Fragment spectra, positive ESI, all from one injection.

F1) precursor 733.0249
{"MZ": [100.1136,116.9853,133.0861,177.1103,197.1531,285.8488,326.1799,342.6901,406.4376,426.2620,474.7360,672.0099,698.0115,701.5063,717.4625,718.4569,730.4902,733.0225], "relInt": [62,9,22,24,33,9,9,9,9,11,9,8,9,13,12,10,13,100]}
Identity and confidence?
No confident match or formula. Retention time: 272 s.

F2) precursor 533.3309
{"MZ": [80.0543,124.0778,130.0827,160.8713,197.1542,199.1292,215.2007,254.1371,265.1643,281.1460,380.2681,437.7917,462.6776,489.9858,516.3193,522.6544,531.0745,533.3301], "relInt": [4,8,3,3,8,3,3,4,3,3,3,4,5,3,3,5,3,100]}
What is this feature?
Ion formula probably C27H49O10+. This spectrum alone may not be enough to confirm it. Retention time: 278 s.

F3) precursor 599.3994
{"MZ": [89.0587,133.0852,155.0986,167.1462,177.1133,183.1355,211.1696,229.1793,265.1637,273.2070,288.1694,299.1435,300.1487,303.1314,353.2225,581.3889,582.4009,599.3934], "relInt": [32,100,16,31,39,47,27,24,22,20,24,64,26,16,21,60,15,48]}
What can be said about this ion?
Mass differences fit H2O to 581.3889. Fragments with one fitting formula: 89.0587 C4H9O2+. Possible markers: 89.0587 (polyethylene glycol unit). Retention time: 279 s.

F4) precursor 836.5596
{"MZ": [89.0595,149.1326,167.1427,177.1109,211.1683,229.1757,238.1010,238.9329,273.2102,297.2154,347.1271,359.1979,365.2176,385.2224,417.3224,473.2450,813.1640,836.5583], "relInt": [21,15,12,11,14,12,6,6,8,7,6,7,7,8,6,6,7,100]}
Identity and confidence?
Fragments with one fitting formula: 149.1326 C11H17+, 89.0595 C4H9O2+. Possible markers: 89.0595 (polyethylene glycol unit). Retention time: 286 s.

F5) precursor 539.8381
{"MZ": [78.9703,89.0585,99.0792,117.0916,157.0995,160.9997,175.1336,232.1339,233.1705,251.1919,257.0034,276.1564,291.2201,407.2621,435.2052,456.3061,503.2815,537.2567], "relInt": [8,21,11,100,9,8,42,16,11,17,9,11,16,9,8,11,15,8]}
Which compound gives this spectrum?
Fragments with one fitting formula: 117.0916 C6H13O2+. Retention time: 289 s.

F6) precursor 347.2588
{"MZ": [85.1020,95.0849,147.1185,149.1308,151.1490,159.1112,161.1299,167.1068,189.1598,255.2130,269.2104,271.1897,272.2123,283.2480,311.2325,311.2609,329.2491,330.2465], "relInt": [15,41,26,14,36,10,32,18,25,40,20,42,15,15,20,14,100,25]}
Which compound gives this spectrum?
Ion formula probably C22H35O3+. Retention time: 350 s.

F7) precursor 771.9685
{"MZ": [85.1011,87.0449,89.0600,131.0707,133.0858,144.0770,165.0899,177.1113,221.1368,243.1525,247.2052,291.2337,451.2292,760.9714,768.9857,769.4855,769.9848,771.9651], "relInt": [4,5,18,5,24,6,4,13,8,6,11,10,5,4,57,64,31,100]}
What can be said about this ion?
Fragments with one fitting formula: 131.0707 C6H11O3+, 89.0600 C4H9O2+, 85.1011 C6H13+. Possible markers: 89.0600 (polyethylene glycol unit). Retention time: 376 s.

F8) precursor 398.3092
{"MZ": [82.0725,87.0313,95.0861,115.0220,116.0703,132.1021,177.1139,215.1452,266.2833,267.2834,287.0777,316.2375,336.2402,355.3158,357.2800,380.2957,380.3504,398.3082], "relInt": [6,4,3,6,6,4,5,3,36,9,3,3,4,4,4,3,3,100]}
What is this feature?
Fragments with one fitting formula: 132.1021 C6H14NO2+, 116.0703 C5H10NO2+, 95.0861 C7H11+. Formula candidates: C23H44NO2S+ (score 0.19, explains 60%). Retention time: 473 s.

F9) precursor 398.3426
{"MZ": [83.0866,91.0566,111.1106,115.0525,116.0722,117.0697,138.1310,152.0064,156.1431,265.2559,268.3008,269.3197,294.2800,295.2841,295.3075,300.2736,354.3045,398.3386], "relInt": [9,7,6,7,17,70,7,6,8,13,100,11,58,12,12,7,8,97], "label": ["","","","","","C9H9+","","","","","C18H38N+ (loss of C9H6O)","","C19H36NO+ (loss of C8H8)","","","","","C27H44NO+ precursor"]}
Identity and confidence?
Likely formula C27H43NO ([M+H]+, ion C27H44NO+). Retention time: 522 s.

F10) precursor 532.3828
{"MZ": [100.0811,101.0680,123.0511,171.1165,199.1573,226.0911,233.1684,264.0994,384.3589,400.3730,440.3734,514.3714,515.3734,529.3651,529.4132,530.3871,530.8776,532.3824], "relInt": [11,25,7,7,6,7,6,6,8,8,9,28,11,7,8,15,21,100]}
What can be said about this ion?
Mass differences fit H2O to 514.3714. Fragments with one fitting formula: 171.1165 C13H15+. Retention time: 548 s.

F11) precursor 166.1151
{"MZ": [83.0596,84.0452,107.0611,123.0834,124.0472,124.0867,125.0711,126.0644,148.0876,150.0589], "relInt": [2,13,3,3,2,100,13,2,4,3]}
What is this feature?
No annotation. Retention time: 566 s.

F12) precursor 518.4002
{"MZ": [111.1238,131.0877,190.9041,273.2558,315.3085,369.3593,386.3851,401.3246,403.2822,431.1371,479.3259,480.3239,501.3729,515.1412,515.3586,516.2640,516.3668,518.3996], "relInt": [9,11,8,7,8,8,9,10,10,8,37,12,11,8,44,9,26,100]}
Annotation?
Mass differences fit NH3 to 501.3729. Retention time: 588 s.

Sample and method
Species: Homo sapiens
Mass spectrometer: maXis impact HD
Run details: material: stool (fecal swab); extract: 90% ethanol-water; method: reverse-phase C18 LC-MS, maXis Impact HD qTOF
Dataset: American Gut Phase 1 - Metabolomics
